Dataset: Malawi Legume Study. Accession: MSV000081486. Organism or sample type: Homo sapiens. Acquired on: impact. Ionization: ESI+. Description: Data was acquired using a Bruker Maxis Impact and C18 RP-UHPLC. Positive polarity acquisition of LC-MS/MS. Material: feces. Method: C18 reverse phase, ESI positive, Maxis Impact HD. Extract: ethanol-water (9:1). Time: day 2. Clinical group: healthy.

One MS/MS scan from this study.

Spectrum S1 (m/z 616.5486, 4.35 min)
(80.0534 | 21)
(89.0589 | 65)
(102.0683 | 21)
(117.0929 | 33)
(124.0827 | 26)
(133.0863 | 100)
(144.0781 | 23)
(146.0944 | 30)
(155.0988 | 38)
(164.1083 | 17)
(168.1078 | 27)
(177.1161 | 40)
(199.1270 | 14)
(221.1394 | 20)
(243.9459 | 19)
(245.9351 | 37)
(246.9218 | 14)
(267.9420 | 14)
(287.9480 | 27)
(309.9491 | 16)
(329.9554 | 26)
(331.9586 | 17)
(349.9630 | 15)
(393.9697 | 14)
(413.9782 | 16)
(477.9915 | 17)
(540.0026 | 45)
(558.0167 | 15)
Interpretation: By mass alone: 164.1083 C10H14NO+, 89.0589 C4H9O2+. Formula: undetermined. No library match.
